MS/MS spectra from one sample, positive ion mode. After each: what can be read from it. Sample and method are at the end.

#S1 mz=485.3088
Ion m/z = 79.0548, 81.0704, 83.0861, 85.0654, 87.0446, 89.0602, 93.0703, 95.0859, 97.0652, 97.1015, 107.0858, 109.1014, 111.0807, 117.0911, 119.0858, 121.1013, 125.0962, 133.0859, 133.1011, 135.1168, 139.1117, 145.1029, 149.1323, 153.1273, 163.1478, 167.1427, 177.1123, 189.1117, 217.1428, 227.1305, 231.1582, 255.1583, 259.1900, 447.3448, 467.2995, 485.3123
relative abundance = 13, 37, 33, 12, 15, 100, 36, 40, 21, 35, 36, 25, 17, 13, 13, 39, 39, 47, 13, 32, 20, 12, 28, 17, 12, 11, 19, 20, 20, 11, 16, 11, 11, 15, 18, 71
Mass differences fit H2O to 467.2995. By mass alone: 121.1013 C9H13+, 95.0859 C7H11+, 89.0602 C4H9O2+. Possible markers: 89.0602 (polyethylene glycol unit). Tentative formulas, best first: C26H45O8+ (100% of fragment height). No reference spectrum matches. Retention time: 5.0 min.

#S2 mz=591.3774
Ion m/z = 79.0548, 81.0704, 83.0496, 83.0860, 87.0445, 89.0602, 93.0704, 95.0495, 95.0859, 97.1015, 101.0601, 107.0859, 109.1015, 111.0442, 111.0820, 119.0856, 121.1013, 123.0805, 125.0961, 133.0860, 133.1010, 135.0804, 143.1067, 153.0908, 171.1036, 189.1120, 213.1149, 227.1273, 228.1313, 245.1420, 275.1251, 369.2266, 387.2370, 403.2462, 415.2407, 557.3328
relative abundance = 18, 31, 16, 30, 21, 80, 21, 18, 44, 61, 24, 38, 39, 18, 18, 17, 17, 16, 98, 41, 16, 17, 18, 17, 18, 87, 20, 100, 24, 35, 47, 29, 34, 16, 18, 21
By mass alone: 97.1015 C7H13+, 95.0859 C7H11+, 89.0602 C4H9O2+. Possible markers: 89.0602 (polyethylene glycol unit). No formula scored well. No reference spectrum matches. Retention time: 5.1 min.

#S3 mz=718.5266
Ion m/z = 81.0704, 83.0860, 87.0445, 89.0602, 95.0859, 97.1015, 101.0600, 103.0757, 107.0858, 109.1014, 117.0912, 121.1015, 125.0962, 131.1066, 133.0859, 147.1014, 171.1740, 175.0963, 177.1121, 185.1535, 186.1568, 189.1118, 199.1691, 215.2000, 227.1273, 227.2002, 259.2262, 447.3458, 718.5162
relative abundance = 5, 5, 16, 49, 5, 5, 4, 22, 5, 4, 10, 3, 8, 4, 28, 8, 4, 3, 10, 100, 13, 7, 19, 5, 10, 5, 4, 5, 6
By mass alone: 103.0757 C5H11O2+, 89.0602 C4H9O2+, 87.0445 C4H7O2+. Possible markers: 89.0602 (polyethylene glycol unit). No formula scored well. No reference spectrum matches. Retention time: 5.1 min.

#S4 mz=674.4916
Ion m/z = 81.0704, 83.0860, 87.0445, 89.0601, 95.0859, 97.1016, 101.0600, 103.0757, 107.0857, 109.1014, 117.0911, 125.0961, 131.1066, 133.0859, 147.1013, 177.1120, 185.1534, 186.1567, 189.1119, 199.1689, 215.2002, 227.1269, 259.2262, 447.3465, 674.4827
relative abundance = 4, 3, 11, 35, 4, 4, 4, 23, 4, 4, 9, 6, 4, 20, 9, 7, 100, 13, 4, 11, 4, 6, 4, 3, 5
By mass alone: 103.0757 C5H11O2+, 89.0601 C4H9O2+, 87.0445 C4H7O2+. Possible markers: 89.0601 (polyethylene glycol unit). No formula scored well. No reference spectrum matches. Retention time: 5.1 min.

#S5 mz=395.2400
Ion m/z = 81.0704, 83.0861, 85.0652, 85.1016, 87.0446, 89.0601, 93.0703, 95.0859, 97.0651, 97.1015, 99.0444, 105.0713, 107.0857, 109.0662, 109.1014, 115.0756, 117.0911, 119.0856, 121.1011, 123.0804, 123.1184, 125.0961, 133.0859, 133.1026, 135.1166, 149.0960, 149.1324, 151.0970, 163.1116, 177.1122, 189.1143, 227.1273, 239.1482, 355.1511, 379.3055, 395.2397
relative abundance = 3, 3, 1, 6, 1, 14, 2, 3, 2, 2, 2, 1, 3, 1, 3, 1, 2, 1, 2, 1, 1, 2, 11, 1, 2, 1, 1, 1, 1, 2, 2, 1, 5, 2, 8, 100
C20H36NaO6+; most likely C20H36O6 as [M+Na]+. No structure assigned. This ion alone may not settle the call. Retention time: 5.1 min.

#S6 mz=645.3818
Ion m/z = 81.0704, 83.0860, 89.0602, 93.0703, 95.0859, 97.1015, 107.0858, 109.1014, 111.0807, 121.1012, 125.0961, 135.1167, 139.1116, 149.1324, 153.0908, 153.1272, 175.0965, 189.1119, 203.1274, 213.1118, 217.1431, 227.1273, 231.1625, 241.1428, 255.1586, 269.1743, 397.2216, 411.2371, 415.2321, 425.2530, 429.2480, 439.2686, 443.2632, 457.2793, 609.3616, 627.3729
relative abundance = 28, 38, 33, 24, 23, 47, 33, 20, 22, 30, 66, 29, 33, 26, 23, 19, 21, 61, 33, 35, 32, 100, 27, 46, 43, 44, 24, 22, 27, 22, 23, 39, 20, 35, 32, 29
Mass differences fit H2O to 627.3729, 2 H2O to 609.3616. Tentative composition C33H57O12+. Retention time: 5.2 min.

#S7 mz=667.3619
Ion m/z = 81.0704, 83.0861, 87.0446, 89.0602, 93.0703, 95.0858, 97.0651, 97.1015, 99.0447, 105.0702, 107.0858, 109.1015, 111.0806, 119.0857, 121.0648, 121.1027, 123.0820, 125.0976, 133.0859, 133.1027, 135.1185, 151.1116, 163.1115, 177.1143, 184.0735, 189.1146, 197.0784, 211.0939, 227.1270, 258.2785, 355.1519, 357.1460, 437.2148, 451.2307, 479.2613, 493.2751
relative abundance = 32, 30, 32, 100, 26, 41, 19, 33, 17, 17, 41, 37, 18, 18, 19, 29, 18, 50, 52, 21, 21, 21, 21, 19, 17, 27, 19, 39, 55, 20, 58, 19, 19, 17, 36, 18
C33H56NaO12+; most likely C33H56O12 as [M+Na]+. No structure assigned. This ion alone may not settle the call. Retention time: 5.2 min.

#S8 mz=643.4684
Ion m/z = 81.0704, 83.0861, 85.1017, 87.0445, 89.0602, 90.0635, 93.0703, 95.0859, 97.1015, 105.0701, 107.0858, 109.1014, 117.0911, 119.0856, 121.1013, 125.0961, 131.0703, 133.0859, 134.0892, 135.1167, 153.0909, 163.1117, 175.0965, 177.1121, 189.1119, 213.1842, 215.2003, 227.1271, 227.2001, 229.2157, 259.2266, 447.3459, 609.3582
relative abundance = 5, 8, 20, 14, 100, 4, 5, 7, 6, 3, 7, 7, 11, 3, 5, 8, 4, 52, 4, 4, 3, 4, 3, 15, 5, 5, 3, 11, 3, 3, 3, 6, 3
By mass alone: 89.0602 C4H9O2+, 87.0445 C4H7O2+, 85.1017 C6H13+. Possible markers: 89.0602 (polyethylene glycol unit). No formula scored well. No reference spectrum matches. Retention time: 5.2 min.

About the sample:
Source given for the study: environmental samples
Acquired on: Q Exactive
This injection: setting: roommates apartment; extract: 50% ethanol swab; material: surface swab
Project: MS Human Habitat Group 4
